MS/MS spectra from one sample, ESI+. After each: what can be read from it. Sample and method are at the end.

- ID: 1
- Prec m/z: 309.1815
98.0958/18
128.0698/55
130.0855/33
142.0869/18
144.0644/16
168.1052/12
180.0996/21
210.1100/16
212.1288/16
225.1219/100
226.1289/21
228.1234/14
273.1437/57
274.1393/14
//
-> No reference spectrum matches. No formula scored well. Fragments with one fitting formula: 98.0958 C6H12N+. Eluted at 1.3 min.

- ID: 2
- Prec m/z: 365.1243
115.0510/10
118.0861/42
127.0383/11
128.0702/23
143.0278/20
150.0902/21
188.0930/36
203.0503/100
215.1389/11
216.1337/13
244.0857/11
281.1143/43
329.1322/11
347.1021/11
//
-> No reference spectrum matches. No formula scored well. Fragments with one fitting formula: 118.0861 C5H12NO2+. Eluted at 1.6 min.

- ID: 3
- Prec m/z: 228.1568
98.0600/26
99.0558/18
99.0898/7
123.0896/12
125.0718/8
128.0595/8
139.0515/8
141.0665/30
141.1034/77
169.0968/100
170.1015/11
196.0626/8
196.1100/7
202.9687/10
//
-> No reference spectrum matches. No formula scored well. Eluted at 1.8 min.

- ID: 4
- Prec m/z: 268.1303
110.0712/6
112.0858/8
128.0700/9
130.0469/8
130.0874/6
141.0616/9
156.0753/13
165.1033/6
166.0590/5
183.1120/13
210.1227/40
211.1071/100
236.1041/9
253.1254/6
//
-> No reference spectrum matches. Candidate ion formulas, none certain: C12H18N3O4+ 0.30. Eluted at 1.8 min.

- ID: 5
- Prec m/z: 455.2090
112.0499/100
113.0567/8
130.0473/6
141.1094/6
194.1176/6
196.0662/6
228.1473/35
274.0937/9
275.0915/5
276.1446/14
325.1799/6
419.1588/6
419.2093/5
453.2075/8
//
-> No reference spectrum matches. No formula scored well. Eluted at 1.9 min.

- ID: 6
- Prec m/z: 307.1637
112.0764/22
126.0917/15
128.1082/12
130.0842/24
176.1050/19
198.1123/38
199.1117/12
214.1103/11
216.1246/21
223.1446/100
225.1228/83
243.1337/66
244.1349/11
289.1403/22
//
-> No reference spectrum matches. Candidate ion formulas, none certain: C16H23N2O4+ 0.12. Eluted at 2.1 min.

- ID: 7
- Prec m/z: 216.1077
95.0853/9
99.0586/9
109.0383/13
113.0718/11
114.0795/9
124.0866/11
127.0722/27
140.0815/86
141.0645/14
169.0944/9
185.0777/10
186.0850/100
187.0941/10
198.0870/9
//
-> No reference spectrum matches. No formula scored well. Fragments with one fitting formula: 113.0718 C5H9N2O+. Eluted at 2.3 min.

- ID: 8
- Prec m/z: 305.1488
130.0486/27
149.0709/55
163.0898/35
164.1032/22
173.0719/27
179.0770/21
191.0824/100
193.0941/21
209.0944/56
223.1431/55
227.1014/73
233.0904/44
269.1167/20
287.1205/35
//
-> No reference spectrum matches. Candidate ion formulas, none certain: C16H21N2O4+ 0.33. Mass differences fit C6H6 to 227.1014. Eluted at 2.4 min.

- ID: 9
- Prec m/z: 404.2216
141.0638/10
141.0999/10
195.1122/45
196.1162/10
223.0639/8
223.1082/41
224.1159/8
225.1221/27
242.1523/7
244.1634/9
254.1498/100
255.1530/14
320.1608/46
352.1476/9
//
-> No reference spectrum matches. Candidate ion formulas, none certain: C18H34N3O5S+ 0.11. Eluted at 2.4 min.

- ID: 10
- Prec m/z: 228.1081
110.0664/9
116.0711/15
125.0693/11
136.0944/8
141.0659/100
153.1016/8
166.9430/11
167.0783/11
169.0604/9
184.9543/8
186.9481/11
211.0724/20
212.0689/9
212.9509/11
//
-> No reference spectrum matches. No formula scored well. Fragments with one fitting formula: 116.0711 C5H10NO2+. Eluted at 2.6 min.

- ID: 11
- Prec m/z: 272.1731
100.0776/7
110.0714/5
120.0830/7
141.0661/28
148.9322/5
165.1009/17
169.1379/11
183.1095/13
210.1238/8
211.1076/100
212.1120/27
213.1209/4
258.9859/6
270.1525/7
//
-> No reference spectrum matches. No formula scored well. Eluted at 2.9 min.

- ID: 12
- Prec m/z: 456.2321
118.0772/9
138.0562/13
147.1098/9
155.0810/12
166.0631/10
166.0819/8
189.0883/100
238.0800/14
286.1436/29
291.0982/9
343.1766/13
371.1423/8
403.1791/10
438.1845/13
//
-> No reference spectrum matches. Candidate ion formulas, none certain: C25H34N3O3S+ 0.14. Eluted at 3.0 min.

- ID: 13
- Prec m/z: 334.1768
105.0342/17 C7H5O+
114.0922/16 C6H12NO+
130.0482/17 C5H8NO3+
149.0611/16 C9H9O2+ (loss of C8H15N3O2)
158.9949/9
159.1123/100 C7H15N2O2+ (loss of C10H9NO2)
160.1047/12
166.0852/8 C9H12NO2+ (loss of C8H12N2O2)
187.1120/11 C13H15O+ (loss of C4H9N3O3)
199.1151/8
203.9958/8
215.1393/11 C10H19N2O3+ (loss of C7H5NO)
247.1080/9 C13H15N2O3+ (loss of C4H9NO)
255.1384/8
//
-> Ion formula probably C17H24N3O4+. The call may need more than this one scan. Eluted at 3.1 min.
Chance of each structure for C17H23N3O4 [M+H]+: Ala-Pro-Phe, CC(N)C(=O)N1CCCC1C(=O)NC(Cc1ccccc1)C(=O)O: 33%; none of these: 67%

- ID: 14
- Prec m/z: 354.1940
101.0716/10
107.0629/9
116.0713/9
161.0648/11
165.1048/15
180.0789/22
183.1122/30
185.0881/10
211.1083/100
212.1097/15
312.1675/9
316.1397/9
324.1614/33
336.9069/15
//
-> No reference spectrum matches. No formula scored well. Fragments with one fitting formula: 116.0713 C5H10NO2+, 101.0716 C4H9N2O+. Eluted at 3.4 min.

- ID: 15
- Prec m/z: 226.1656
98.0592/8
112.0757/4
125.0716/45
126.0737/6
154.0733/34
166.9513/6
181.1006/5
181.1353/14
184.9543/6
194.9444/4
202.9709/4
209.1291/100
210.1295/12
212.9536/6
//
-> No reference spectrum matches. No formula scored well. Eluted at 3.7 min.

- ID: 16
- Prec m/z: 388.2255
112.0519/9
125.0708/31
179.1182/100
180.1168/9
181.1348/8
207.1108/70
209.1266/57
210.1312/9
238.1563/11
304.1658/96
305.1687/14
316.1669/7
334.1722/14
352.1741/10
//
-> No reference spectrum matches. Candidate ion formulas, none certain: C18H34N3O4S+ 0.11. Eluted at 3.7 min.

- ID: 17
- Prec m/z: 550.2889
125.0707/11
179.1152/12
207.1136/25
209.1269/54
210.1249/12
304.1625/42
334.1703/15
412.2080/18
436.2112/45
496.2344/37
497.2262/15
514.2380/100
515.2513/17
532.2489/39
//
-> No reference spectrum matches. No formula scored well. Mass differences fit H2O + NH3 to 515.2513. Eluted at 3.9 min.

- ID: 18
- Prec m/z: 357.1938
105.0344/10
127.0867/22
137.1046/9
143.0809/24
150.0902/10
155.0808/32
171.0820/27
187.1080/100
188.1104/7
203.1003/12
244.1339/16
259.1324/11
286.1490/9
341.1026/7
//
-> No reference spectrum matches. No formula scored well. Eluted at 3.9 min.

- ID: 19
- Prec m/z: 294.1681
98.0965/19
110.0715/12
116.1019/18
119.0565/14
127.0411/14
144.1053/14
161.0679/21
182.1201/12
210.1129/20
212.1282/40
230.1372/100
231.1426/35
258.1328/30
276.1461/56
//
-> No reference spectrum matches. No formula scored well. Fragments with one fitting formula: 98.0965 C6H12N+. Eluted at 4.0 min.

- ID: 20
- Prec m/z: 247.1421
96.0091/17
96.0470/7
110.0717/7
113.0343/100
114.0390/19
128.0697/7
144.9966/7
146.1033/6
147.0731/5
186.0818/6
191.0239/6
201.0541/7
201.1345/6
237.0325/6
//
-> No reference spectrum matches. Candidate ion formulas, none certain: C14H19N2O2+ 0.20. Fragments with one fitting formula: 96.0091 C4H2NO2+. Eluted at 4.4 min.

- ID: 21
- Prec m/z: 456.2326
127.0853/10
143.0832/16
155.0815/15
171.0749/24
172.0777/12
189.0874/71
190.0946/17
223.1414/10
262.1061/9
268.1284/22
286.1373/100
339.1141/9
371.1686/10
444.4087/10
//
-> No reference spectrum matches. Candidate ion formulas, none certain: C21H34N3O8+ 0.15. Eluted at 4.4 min.

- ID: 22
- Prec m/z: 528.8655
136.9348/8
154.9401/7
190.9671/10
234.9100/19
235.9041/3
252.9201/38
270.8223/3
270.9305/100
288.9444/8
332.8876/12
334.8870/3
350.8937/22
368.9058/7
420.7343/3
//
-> Likely inorganic or metal-containing ion. Eluted at 5.3 min.

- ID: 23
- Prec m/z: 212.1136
98.0598/6 C5H8NO+ (loss of C3H6N4O)
125.0701/100 C6H9N2O+ (loss of C2H5N3O)
125.0950/7
126.0738/11
133.9362/5
149.1125/5
153.0662/6 C7H9N2O2+ (loss of CH5N3)
154.0841/5
166.9436/11
184.9603/12
195.0729/36
196.0788/11
202.9635/14
203.9673/7
//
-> Ion formula probably C8H14N5O2+. Eluted at 5.8 min.

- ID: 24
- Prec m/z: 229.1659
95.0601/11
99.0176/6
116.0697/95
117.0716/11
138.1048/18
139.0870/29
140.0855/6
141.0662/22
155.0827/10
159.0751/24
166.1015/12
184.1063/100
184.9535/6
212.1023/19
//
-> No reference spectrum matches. Candidate ion formulas, none certain: C10H21N4O2+ 0.26. Mass differences fit C2H7N to 184.1063. Fragments with one fitting formula: 116.0697 C5H10NO2+, 99.0176 C3H3N2O2+. Eluted at 8.2 min.

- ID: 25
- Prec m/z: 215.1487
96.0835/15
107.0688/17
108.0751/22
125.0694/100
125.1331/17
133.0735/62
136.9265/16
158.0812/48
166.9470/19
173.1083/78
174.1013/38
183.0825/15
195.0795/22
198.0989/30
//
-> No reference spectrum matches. No formula scored well. Fragments with one fitting formula: 125.1331 C9H17+. Eluted at 8.2 min.

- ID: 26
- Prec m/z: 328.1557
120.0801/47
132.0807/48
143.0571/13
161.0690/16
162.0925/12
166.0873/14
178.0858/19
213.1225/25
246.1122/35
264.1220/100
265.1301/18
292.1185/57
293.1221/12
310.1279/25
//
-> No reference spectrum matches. No formula scored well. Eluted at 8.2 min.

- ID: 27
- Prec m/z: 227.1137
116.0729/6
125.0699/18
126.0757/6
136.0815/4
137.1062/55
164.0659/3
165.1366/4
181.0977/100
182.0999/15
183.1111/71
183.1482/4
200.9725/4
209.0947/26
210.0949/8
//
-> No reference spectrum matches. Candidate ion formulas, none certain: C9H15N4O3+ 0.22. Eluted at 8.4 min.

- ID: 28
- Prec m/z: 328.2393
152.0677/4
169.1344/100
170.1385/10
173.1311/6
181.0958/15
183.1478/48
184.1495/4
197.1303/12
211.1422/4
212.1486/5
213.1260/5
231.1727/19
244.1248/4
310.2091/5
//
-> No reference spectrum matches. Candidate ion formulas, none certain: C20H30N3O+ 0.29. Eluted at 8.5 min.

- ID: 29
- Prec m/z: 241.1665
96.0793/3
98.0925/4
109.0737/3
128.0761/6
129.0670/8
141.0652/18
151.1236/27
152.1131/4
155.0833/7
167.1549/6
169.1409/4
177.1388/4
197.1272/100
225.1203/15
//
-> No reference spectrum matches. Candidate ion formulas, none certain: C11H21N4O2+ 0.25. Fragments with one fitting formula: 151.1236 C9H15N2+. Eluted at 8.6 min.

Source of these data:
Study organism: Colostethus panamansis
Acquired on: maXis
Study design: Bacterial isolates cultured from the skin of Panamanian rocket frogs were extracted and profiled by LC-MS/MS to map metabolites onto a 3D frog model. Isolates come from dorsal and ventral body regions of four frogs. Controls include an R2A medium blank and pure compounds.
Setting: ventral skin
Extract: ethyl acetate
Medium: R2A broth
Dataset: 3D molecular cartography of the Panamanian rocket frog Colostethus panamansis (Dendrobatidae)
